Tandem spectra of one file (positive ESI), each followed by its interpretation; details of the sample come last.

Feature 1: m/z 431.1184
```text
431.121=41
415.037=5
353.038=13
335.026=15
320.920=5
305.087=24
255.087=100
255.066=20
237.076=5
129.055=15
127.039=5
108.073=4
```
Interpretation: Precursor loses C6H8O6 to 255.087. Tentative formulas, best first: C18H23O12+ (score 0.67, explains 59%). If C18H23O12+: main product ions: 305.087 C12H17O9+, 255.087 C12H15O6+, 255.066 C15H11O4+, 237.076 C12H13O5+, 129.055 C6H9O3+, 127.039 C6H7O3+. Energy setting: 10.

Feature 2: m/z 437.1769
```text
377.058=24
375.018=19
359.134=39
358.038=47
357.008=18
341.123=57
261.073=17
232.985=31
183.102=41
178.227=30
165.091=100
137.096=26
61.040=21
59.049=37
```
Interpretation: Low-mass fragments fit 137.096 C9H13O+, 59.049 C3H7O+. Energy setting: 10.

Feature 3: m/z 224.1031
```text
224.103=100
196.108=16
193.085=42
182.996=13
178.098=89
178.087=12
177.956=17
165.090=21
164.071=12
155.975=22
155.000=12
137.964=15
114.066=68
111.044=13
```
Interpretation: Best ion formula, uncertain: C10H14N3O3+. Energy setting: 30.
Assigned peaks: 224.103 precursor; 196.108 C9H14N3O2+ (CO lost); 193.085 C9H11N3O2+•; 178.098 C9H12N3O+ (CH2O2 lost); 165.090 C8H11N3O+•; 164.071 C9H10NO2+ (CH4N2O lost); 114.066 C4H8N3O+; 111.044 C6H7O2+

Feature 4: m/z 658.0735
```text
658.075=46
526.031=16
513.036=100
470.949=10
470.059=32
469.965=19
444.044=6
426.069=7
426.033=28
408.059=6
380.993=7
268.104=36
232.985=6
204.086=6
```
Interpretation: Precursor loses C5H8O4 to 526.031. Energy setting: 10.

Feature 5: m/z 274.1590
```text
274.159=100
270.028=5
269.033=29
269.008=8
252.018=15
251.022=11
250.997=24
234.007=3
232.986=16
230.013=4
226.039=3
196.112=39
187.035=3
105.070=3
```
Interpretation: Precursor loses C6H6 to 196.112. Energy setting: 15.

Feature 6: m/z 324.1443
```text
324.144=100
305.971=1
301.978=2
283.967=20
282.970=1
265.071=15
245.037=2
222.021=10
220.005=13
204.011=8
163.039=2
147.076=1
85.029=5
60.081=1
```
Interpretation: The ion is C16H22NO6+. This scan alone may not settle the call. Energy setting: 15.

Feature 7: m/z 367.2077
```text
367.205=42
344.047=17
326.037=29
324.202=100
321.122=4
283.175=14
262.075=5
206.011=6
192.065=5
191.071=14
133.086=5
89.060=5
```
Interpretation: Precursor loses HNCO to 324.202. Low-mass fragments fit 89.060 C4H9O2+. Tentative formulas, best first: C15H31N2O8+ (score 0.18, explains 51%). Energy setting: 15.

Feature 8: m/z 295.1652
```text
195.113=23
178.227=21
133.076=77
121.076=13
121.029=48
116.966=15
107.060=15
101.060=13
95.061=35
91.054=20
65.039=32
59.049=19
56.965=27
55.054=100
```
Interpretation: Best ion formula, uncertain: C15H23N2O4+. Energy setting: 60.
Assigned peaks: 195.113 C10H15N2O2+; 133.076 C8H9N2+; 121.076 C7H9N2+; 121.029 C7H5O2+; 107.060 C6H7N2+; 101.060 C5H9O2+; 95.061 C5H7N2+; 91.054 C7H7+; 65.039 C5H5+; 59.049 C3H7O+; 55.054 C4H7+

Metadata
Species named by the depositors: Homo sapiens
Project: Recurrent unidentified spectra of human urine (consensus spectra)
